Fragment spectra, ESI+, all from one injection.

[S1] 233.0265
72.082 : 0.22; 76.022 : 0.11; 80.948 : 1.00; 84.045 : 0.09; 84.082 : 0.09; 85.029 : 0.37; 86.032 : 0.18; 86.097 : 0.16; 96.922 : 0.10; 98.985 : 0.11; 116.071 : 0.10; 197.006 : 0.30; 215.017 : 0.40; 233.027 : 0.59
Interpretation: Losses from the precursor: H2O to 215.017, 2 H2O to 197.006. RT = 24 s

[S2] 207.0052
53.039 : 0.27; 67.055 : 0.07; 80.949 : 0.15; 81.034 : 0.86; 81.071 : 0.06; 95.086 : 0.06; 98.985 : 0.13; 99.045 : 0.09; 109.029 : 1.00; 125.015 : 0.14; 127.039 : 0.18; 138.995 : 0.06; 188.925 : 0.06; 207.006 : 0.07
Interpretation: Tentative composition C6H8O6P+. Another ion of the same compound would help confirm this. (p = 0.70). RT = 24 s.
Assigned peaks: 53.039 = C4H5+ | 67.055 = C5H7+ | 81.034 = C5H5O+ | 98.985 = H4O4P+ | 99.045 = C5H7O2+ | 109.029 = C6H5O2+ | 127.039 = C6H7O3+ | 207.006 = C6H8O6P+ precursor

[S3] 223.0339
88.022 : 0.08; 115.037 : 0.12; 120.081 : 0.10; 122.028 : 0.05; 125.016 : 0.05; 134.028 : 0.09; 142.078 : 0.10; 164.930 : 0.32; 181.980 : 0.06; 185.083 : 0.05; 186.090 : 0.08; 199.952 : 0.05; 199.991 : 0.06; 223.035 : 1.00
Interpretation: Unassigned. RT = 25 s

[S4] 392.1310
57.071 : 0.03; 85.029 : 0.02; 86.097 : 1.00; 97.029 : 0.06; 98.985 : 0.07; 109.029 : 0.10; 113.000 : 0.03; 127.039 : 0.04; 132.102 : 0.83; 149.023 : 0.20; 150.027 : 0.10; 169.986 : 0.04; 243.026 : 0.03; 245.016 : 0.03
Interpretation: Low-mass fragments fit 109.029 C6H5O2+, 97.029 C5H5O2+, 86.097 C5H12N+. Commonly read as 86.097 (leucine or isoleucine immonium), though other structures fit. Tentative formulas, best first: C17H23NNaO8+, score 0.16. RT = 25 s

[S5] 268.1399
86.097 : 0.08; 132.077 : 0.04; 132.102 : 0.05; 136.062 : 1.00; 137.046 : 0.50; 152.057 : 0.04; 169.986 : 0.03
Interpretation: Likely formula C11H17N5O3 ([M+H]+, ion C11H18N5O3+). Class: Carboxylic acids and derivatives. This scan alone may not settle the call. (p = 0.84). RT = 25 s.
Assigned peaks: 86.097 = C5H12N+ | 132.102 = C6H14NO2+ | 136.062 = C5H6N5+ | 137.046 = C5H5N4O+ | 152.057 = C5H6N5O+

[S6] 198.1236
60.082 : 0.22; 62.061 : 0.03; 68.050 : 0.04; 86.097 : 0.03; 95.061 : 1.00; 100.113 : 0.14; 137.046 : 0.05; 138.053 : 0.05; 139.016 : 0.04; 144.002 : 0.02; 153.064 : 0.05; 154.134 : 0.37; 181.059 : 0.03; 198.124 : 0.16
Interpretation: [M+H]+ of C9H15N3O2; best candidate, uncertain: Hercynine, C[N+](C)(C)C(Cc1cnc[nH]1)C(=O)[O-]. Class: Carboxylic acids and derivatives. (p = 0.69). RT = 25 s.
Assigned peaks: 60.082 = C3H10N+ | 68.050 = C4H6N+ | 95.061 = C5H7N2+ | 100.113 = C6H14N+ | 154.134 = C8H16N3+ | 198.124 = C9H16N3O2+ precursor
Ranked candidates for C9H15N3O2 [M+H]+: Hercynine, C[N+](C)(C)C(Cc1cnc[nH]1)C(=O)[O-]: 69% | not listed: 31%

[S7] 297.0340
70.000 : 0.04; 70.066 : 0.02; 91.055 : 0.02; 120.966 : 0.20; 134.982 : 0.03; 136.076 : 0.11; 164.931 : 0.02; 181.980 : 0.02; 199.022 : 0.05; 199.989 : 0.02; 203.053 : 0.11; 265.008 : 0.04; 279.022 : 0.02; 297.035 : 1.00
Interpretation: Likely formula C7H15O9P ([M+Na]+, ion C7H15NaO9P+). RT = 25 s

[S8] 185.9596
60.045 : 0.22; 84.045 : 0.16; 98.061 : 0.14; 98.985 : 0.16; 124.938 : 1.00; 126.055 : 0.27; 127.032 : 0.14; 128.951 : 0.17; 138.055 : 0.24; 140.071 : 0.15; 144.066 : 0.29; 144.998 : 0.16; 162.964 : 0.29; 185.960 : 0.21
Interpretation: Reads as inorganic or metal-containing ion. This scan alone may not settle the call. (p = 0.78). RT = 26 s

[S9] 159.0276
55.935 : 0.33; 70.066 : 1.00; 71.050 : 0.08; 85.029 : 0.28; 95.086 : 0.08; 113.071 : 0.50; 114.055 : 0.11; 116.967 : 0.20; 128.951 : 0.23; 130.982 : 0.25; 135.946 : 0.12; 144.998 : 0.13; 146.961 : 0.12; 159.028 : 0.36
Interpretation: Reads as inorganic or metal-containing ion. This scan alone may not settle the call. (p = 0.78). RT = 28 s

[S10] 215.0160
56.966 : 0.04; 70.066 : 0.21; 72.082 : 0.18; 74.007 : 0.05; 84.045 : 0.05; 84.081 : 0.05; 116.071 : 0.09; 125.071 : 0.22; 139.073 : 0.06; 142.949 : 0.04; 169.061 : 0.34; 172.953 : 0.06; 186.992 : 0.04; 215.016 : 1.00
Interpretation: No annotation. RT = 28 s

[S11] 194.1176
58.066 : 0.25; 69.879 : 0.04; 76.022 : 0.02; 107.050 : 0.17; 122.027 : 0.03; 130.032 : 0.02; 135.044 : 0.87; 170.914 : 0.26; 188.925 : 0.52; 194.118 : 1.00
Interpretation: Tentatively (4-carboxyphenyl)methyl-trimethylazanium, C[N+](C)(C)Cc1ccc(C(=O)O)cc1 or a related isomer (C11H16NO2, [M]+). (p = 0.51). RT = 28 s.
Assigned peaks: 58.066 = C3H8N+ | 107.050 = C7H7O+ | 135.044 = C8H7O2+ | 194.118 = C11H16NO2+ precursor
Ranked candidates for C11H16NO2 [M]+: (4-carboxyphenyl)methyl-trimethylazanium, C[N+](C)(C)Cc1ccc(C(=O)O)cc1: 46% | (3-carboxyphenyl)methyl-trimethylazanium, C[N+](C)(C)Cc1cccc(C(=O)O)c1: 3% | not listed: 51%

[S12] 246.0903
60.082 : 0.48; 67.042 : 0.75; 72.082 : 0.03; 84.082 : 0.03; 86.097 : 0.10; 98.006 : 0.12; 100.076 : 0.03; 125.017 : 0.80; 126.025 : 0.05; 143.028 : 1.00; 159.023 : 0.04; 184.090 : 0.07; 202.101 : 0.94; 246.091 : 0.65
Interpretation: Tentatively C[N+](C)(C)C(Cc1cnc(SO)[nH]1)C(=O)O or a related isomer (C9H16N3O3S, [M]+). Class: Carboxylic acids and derivatives. (p = 0.51). RT = 29 s.
Assigned peaks: 60.082 = C3H10N+ | 86.097 = C5H12N+ | 98.006 = C4H4NS+ | 125.017 = C5H5N2S+ | 143.028 = C5H7N2OS+ | 159.023 = C5H7N2O2S+ | 184.090 = C8H14N3S+ | 202.101 = C8H16N3OS+ | 246.091 = C9H16N3O3S+ precursor
Ranked candidates: C[N+](C)(C)C(C(=O)[O-])C(O)c1c[nH]c(=S)[nH]1 as [M+H]+: 27% | C[N+](C)(C)C(Cc1cnc(SO)[nH]1)C(=O)O as [M]+: 21% | not listed: 52%

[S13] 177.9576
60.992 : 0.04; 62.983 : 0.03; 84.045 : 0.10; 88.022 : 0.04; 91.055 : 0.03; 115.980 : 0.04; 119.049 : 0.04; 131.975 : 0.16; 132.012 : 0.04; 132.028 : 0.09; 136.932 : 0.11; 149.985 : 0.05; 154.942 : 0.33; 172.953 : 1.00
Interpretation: Reads as inorganic or metal-containing ion. (p = 0.80). RT = 29 s

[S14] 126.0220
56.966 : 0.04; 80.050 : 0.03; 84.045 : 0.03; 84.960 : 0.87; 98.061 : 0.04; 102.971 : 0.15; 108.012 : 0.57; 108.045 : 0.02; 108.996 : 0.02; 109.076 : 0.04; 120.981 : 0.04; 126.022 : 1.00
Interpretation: [M+H]+ of C2H7NO3S: Taurine, NCCS(=O)(=O)O. RT = 30 s

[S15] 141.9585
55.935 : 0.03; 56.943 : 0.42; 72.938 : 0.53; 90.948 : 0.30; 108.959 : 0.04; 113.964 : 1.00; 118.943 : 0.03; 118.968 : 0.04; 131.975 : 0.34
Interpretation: Reads as inorganic or metal-containing ion. (p = 0.80). RT = 30 s

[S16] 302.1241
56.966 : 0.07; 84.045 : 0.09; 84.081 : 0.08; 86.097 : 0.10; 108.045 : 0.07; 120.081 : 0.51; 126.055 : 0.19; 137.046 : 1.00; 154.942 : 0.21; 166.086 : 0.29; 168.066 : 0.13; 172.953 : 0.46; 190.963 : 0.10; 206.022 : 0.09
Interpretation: Low-mass fragments fit 120.081 C8H10N+, 86.097 C5H12N+, 84.081 C5H10N+, 84.045 C4H6NO+. Commonly read as 120.081 (phenylalanine immonium), though other structures fit. RT = 30 s

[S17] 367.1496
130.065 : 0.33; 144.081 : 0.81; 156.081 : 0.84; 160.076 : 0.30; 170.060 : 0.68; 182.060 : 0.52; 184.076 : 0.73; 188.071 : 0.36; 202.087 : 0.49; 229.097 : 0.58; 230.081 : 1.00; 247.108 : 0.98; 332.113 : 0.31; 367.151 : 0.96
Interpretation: The ion at 184.076 would be the monomer if this is a proton-bound dimer. Losses from the precursor: H2O + NH3 to 332.113. Tentative formulas, best first: C17H23N2O7+, score 0.93. Top candidate: [M+H]+ of C17H22N2O7. Under C17H23N2O7+: peaks explained: 332.113 C17H18NO6+, 247.108 C13H15N2O3+, 230.081 C13H12NO3+, 229.097 C13H13N2O2+, 202.087 C12H12NO2+, 188.071 C11H10NO2+, 184.076 C12H10NO+, 182.060 C12H8NO+, 170.060 C11H8NO+, 160.076 C10H10NO+, 156.081 C11H10N+, 144.081 C10H10N+, 130.065 C9H8N+. RT = 32 s

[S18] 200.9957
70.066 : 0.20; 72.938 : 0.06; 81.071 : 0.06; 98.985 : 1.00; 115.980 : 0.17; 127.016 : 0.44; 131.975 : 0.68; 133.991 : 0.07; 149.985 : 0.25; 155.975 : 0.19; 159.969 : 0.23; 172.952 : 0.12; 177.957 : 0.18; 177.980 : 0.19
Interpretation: Reads as inorganic or metal-containing ion. (p = 0.80). RT = 32 s

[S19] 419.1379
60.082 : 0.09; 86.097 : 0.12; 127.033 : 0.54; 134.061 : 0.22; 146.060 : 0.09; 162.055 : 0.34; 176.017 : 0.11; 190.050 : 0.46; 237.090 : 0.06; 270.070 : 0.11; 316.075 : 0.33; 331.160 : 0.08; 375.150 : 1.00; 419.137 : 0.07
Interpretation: Losses from the precursor: CO2 to 375.150. Low-mass fragments fit 86.097 C5H12N+, 60.082 C3H10N+. Tentative formulas, best first: C19H23N4O5S+, score 0.49. RT = 32 s

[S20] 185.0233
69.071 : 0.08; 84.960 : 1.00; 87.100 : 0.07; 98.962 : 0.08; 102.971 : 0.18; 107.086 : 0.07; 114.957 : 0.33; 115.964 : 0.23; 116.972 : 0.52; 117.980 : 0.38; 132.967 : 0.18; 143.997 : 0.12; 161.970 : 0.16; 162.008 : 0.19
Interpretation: Reads as inorganic or metal-containing ion. (p = 0.80). RT = 33 s

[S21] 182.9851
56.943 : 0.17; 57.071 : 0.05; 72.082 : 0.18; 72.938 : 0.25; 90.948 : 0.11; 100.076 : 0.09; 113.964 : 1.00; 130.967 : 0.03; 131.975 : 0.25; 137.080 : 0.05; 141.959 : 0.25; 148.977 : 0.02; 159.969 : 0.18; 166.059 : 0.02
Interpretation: Reads as inorganic or metal-containing ion. (p = 0.80). RT = 34 s

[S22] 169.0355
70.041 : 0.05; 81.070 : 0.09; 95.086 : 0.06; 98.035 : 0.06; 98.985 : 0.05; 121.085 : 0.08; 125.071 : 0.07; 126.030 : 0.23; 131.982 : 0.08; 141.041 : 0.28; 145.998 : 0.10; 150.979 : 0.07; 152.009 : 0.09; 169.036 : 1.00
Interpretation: [M+H]+ of C5H4N4O3; best candidate, uncertain: Uric acid, O=c1[nH]c(=O)c2[nH]c(O)nc2[nH]1. RT = 34 s

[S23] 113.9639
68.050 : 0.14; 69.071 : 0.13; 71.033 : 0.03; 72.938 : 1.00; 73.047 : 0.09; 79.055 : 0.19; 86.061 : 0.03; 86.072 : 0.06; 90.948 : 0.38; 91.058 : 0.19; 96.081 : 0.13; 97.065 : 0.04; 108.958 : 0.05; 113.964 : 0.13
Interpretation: Reads as iron adduct ion (FeC2H4NO+). (p = 0.97). RT = 35 s

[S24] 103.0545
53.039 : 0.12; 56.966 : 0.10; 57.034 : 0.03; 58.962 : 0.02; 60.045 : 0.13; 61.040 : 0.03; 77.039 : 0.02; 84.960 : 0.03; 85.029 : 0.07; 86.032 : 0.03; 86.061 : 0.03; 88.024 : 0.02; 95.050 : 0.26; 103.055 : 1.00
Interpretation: The ion is C8H7+. This scan alone may not settle the call. RT = 36 s

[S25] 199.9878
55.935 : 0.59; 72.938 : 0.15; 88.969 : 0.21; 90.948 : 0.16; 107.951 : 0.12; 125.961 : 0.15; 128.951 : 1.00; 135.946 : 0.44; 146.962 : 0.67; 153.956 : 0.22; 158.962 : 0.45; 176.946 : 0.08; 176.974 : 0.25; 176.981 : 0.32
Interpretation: Reads as inorganic or metal-containing ion. (p = 0.80). RT = 37 s

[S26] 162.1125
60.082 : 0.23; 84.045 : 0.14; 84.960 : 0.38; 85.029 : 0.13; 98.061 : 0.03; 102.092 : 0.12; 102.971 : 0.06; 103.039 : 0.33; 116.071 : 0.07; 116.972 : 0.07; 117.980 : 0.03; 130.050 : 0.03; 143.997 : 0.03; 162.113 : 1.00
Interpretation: The ion is C7H16NO3+. Class: Organonitrogen compounds. (p = 0.96). RT = 38 s.
Assigned peaks: 60.082 = C3H10N+ | 84.045 = C4H6NO+ | 85.029 = C4H5O2+ | 98.061 = C5H8NO+ | 102.092 = C5H12NO+ | 103.039 = C4H7O3+ | 116.071 = C5H10NO2+ | 162.113 = C7H16NO3+ precursor

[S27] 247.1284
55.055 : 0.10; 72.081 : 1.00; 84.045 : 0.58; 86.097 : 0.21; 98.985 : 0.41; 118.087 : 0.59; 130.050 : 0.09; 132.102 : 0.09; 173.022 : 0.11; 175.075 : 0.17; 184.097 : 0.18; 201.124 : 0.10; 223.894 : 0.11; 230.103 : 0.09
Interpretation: [M+H]+ of C10H18N2O5; best candidate, uncertain: gamma-glutamylvaline, CC(C)C(NC(=O)CCC(N)C(=O)O)C(=O)O. Class: Carboxylic acids and derivatives. (p = 0.51). RT = 38 s.
Assigned peaks: 55.055 = C4H7+ | 72.081 = C4H10N+ | 84.045 = C4H6NO+ | 86.097 = C5H12N+ | 118.087 = C5H12NO2+ | 130.050 = C5H8NO3+ | 132.102 = C6H14NO2+ | 184.097 = C9H14NO3+ | 201.124 = C9H17N2O3+ | 230.103 = C10H16NO5+
Ranked candidates for C10H18N2O5 [M+H]+: gamma-glutamylvaline, CC(C)C(NC(=O)CCC(N)C(=O)O)C(=O)O: 51% | 2-amino-5-[[(1S)-1-carboxybutyl]amino]-5-oxopentanoic acid, CCCC(NC(=O)CCC(N)C(=O)O)C(=O)O: 5% | H-glu-val-oh, CC(C)C(NC(=O)C(N)CCC(=O)O)C(=O)O: 3% | not listed: 41%

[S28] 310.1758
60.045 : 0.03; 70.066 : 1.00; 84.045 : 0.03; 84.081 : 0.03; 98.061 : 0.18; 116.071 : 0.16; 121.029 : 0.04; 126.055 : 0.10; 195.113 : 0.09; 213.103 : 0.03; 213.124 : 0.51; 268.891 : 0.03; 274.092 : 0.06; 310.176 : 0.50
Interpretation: [M+H]+ of C15H23N3O4; probably Pro-Pro-Pro, O=C(O)C1CCCN1C(=O)C1CCCN1C(=O)C1CCCN1 or a near isomer. Class: Polypeptides. (p = 0.78). RT = 38 s.
Assigned peaks: 70.066 = C4H8N+ | 98.061 = C5H8NO+ | 116.071 = C5H10NO2+ | 121.029 = C7H5O2+ | 126.055 = C6H8NO2+ | 195.113 = C10H15N2O2+ | 213.124 = C10H17N2O3+ | 310.176 = C15H24N3O4+ precursor
Ranked candidates for C15H23N3O4 [M+H]+: Pro-Pro-Pro, O=C(O)C1CCCN1C(=O)C1CCCN1C(=O)C1CCCN1: 78% | not listed: 22%

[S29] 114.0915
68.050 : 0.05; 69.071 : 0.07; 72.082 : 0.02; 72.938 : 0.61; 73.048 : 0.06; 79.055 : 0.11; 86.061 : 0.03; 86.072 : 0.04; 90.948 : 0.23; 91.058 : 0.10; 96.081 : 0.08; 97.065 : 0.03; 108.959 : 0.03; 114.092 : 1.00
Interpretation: Likely formula C6H11NO ([M+H]+, ion C6H12NO+). RT = 39 s

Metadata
Source: Mus musculus
MS platform: Q Exactive Plus
Extract: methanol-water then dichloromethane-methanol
Latitude and longitude as deposited: 35.19 N, 97.44 W
Health: influenza
Treatment: influenza A virus infection
Method: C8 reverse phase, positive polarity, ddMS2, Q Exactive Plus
Material: lung tissue
Title: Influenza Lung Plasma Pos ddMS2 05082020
